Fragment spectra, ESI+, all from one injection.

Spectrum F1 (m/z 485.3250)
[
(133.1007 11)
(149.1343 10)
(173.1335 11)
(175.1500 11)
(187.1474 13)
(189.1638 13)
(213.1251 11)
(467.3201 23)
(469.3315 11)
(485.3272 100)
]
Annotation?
Composition C30H45O5+; not identified further. Observed at 346 s.

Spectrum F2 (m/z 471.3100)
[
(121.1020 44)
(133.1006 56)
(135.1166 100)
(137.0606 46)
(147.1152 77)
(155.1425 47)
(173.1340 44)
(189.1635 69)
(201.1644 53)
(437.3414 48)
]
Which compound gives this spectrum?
Composition C29H43O5+; not identified further. Observed at 345 s.

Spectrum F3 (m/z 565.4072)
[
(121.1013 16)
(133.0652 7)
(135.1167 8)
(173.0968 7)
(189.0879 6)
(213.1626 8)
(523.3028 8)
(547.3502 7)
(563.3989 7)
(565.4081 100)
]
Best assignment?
Small ions: 135.1167 C10H15+, 121.1013 C9H13+. No confident formula. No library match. Observed at 352 s.

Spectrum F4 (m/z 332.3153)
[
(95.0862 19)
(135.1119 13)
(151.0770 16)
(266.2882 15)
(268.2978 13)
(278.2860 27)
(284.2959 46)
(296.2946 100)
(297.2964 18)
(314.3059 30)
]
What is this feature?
Mass differences fit H2O to 314.3059, 2 H2O to 296.2946. Best ion formula, uncertain: C19H42NO3+. A better scan would help confirm this. Observed at 347 s.

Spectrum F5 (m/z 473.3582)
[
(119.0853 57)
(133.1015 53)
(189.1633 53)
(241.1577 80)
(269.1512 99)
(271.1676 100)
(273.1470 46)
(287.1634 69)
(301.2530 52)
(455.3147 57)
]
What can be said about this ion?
Small ions: 133.1015 C10H13+, 119.0853 C9H11+. No confident formula. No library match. Observed at 327 s.

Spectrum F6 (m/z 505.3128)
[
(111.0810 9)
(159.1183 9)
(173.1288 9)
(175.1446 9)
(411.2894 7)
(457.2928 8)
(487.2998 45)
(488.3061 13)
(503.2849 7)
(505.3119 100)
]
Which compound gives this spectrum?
Best ion formula, uncertain: C27H46NaO7+. Observed at 310 s.

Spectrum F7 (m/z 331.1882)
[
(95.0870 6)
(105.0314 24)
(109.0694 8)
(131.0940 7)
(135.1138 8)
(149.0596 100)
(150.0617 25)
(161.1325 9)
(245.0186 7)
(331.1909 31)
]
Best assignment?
Best ion formula, uncertain: C18H28NaO4+. Observed at 333 s.

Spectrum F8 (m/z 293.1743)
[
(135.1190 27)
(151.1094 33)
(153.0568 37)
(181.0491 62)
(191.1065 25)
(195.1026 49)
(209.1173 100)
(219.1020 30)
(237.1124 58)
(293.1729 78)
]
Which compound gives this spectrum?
Mass differences fit C4H8 to 237.1124. Main product ions: 237.1124 C13H17O4+, 219.1020 C13H15O3+, 209.1173 C12H17O3+, 181.0491 C9H9O4+. C17H25O4+; most likely C17H24O4 as [M+H]+. No structure assigned. Observed at 374 s.

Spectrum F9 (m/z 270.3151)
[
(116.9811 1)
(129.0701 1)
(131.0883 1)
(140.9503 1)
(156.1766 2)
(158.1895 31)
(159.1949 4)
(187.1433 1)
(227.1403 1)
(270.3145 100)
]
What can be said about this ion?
Tentatively Dimethyldioctylammonium, CCCCCCCC[N+](C)(C)CCCCCCCC (C18H40N, [M]+). Likely class: Organonitrogen compounds. A better scan would help confirm this. Observed at 344 s.
Candidates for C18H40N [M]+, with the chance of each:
- Dimethyldioctylammonium, CCCCCCCC[N+](C)(C)CCCCCCCC: 0.57
- something else: 0.43

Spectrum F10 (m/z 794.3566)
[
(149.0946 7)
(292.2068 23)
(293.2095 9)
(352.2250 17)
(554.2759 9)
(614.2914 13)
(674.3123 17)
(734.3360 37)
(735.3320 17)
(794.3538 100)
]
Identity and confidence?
Mass differences fit C2H4O2 to 734.3360, C6H12O6 to 614.2914. No confident formula. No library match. Observed at 344 s.

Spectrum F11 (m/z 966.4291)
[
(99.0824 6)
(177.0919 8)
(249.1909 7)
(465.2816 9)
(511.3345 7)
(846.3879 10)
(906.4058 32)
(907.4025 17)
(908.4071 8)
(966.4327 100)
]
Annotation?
Mass differences fit C2H4O2 to 906.4058. No confident formula. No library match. Observed at 358 s.

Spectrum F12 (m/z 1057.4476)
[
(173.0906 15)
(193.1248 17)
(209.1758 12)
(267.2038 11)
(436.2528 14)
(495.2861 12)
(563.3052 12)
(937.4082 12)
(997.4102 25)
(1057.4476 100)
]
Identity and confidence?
Best ion formula, uncertain: C48H74NaO24+. A better scan would help confirm this. Observed at 357 s.

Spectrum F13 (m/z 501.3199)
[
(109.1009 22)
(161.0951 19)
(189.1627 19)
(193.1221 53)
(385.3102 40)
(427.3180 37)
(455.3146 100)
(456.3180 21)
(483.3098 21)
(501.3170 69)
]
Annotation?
Mass differences fit H2O to 483.3098, CH2O2 to 455.3146. Small ions: 109.1009 C8H13+. No confident formula. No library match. Observed at 325 s.

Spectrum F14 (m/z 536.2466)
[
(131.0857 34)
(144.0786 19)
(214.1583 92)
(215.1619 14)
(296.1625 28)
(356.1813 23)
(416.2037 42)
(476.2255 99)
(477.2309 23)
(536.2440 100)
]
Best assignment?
Mass differences fit C2H4O2 to 476.2255. Small ions: 131.0857 C10H11+. No confident formula. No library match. Observed at 314 s.

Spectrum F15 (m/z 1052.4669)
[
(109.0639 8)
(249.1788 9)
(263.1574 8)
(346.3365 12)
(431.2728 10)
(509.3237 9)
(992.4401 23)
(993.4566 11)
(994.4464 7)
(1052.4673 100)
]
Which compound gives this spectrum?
No confident formula. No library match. Observed at 364 s.

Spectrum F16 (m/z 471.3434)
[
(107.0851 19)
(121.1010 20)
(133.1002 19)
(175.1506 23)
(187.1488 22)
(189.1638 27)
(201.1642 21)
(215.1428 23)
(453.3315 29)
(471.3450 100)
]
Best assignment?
Mass differences fit H2O to 453.3315. Fragments: 215.1428 C15H19O+, 189.1638 C14H21+, 187.1488 C14H19+. Composition C30H47O4+; not identified further. Observed at 354 s.

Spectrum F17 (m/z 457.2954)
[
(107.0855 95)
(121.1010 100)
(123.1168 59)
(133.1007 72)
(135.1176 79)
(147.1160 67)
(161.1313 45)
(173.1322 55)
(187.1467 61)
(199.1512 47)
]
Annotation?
Composition C28H41O5+; not identified further. Observed at 355 s.

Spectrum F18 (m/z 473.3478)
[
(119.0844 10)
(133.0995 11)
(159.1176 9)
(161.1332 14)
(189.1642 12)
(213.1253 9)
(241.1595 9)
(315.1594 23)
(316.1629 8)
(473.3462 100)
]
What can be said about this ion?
No confident formula. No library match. Observed at 385 s.

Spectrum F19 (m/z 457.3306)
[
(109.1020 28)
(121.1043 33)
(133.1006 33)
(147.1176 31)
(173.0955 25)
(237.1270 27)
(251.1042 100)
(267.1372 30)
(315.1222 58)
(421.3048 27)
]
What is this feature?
Peaks explained: 237.1270 C17H17O+, 173.0955 C12H13O+, 147.1176 C11H15+, 133.1006 C10H13+, 109.1020 C8H13+. Best ion formula, uncertain: C29H45O4+. Much of the strong signal is not assigned to this ion. Observed at 316 s.

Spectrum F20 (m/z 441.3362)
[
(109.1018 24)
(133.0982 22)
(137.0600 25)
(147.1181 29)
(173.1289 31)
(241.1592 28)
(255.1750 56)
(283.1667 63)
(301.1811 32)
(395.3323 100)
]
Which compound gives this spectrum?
Mass differences fit CH2O2 to 395.3323. Fragments: 395.3323 C28H43O+, 301.1811 C19H25O3+, 255.1750 C18H23O+, 241.1592 C17H21O+, 137.0600 C8H9O2+, 109.1018 C8H13+. Composition C29H45O3+; not identified further. Observed at 317 s.

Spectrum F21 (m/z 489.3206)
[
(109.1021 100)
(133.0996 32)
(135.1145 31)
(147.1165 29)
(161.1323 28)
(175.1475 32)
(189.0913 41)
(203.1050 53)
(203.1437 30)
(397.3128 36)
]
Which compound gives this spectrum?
Best ion formula, uncertain: C29H45O6+. A better scan would help confirm this. Observed at 313 s.

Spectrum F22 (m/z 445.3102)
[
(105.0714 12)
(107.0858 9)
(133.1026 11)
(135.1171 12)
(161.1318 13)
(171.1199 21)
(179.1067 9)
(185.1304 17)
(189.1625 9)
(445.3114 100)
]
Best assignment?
Peaks explained: 161.1318 C12H17+, 135.1171 C10H15+. Best ion formula, uncertain: C31H41O2+. Observed at 353 s.

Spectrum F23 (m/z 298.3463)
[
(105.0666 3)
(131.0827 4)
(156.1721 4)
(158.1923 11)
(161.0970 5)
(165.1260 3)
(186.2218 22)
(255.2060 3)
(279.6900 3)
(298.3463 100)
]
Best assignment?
Composition C20H44N+; not identified further. Observed at 379 s.

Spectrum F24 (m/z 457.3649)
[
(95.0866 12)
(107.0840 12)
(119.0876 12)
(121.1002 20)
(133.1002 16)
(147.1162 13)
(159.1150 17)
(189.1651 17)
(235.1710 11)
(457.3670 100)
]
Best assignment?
Best ion formula, uncertain: C30H49O3+. Observed at 379 s.

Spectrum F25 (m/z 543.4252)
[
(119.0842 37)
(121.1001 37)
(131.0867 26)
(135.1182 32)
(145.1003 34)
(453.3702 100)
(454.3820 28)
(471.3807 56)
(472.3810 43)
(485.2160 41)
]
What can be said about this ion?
Small ions: 145.1003 C11H13+. No confident formula. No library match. Observed at 351 s.

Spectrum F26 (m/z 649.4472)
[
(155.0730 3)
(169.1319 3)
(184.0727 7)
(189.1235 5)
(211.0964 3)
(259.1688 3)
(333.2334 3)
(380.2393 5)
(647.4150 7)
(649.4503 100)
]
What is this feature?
No confident formula. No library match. Observed at 385 s.

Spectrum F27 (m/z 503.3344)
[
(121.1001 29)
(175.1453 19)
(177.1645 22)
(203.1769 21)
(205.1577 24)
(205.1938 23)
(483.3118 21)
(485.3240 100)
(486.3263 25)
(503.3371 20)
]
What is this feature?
Mass differences fit H2O to 485.3240. Composition C30H47O6+; not identified further. A better scan would help confirm this. Observed at 357 s.

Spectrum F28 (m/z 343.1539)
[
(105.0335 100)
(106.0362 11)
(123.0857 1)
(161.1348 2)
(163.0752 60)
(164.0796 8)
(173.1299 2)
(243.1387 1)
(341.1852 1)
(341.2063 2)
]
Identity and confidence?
Tentatively Di(propylene glycol) dibenzoate, CC(COCC(C)OC(=O)c1ccccc1)OC(=O)c1ccccc1 (C20H22O5, [M+H]+). Likely class: Benzene and substituted derivatives. A better scan would help confirm this. Observed at 375 s.
Candidates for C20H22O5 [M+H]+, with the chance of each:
- Di(propylene glycol) dibenzoate, CC(COCC(C)OC(=O)c1ccccc1)OC(=O)c1ccccc1: 0.57
- 2-(2-benzoyloxypropoxy)propyl benzoate, CC(COC(=O)c1ccccc1)OCC(C)OC(=O)c1ccccc1: 0.13
- 3-(3-benzoyloxypropoxy)propyl benzoate, O=C(OCCCOCCCOC(=O)c1ccccc1)c1ccccc1: 0.10
- 2-(1-benzoyloxypropan-2-yloxy)propyl benzoate, CC(COC(=O)c1ccccc1)OC(C)COC(=O)c1ccccc1: 0.05
- something else: 0.15

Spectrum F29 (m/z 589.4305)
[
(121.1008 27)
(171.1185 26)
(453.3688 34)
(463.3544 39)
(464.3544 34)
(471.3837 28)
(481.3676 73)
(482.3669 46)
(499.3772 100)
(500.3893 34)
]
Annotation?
Small ions: 121.1008 C9H13+. No confident formula. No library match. Observed at 311 s.

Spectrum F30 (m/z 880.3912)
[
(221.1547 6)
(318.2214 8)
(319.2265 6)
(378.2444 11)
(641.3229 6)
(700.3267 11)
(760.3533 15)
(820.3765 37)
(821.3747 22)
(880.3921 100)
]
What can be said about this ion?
Mass differences fit C6H12O6 to 700.3267. No confident formula. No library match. Observed at 352 s.

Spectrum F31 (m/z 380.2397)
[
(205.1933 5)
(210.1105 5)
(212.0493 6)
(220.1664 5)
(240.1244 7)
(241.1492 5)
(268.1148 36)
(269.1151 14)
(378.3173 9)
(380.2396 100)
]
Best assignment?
Best ion formula, uncertain: C19H35NNaO5+. Another ion of the same compound would help confirm this. Observed at 386 s.

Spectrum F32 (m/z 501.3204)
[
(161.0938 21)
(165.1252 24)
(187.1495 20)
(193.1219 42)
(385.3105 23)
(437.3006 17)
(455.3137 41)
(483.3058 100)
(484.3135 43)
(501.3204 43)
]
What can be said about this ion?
Mass differences fit CH2O2 to 455.3137. Main product ions: 455.3137 C29H43O4+, 385.3105 C26H41O2+, 193.1219 C12H17O2+. Composition C30H45O6+; not identified further. Observed at 347 s.

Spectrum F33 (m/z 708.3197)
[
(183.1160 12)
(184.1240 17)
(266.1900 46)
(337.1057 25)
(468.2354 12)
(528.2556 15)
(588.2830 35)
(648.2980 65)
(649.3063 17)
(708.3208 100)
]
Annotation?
Mass differences fit C2H4O2 to 648.2980, C6H12O6 to 528.2556. No confident formula. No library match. Observed at 335 s.

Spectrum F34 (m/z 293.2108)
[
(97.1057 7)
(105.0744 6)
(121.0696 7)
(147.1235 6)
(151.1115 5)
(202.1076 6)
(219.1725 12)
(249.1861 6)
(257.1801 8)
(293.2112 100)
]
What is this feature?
Composition C18H29O3+; not identified further. A better scan would help confirm this. Observed at 349 s.

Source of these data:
Organism or sample type: Atta texana
Mass spectrometer: maXis
Run details: extract: dichloromethane-methanol (2:1); setting: fungus garden layer D; material: fungus garden; method: C18 reversed phase LC, maXis Q-TOF, ESI positive
Project: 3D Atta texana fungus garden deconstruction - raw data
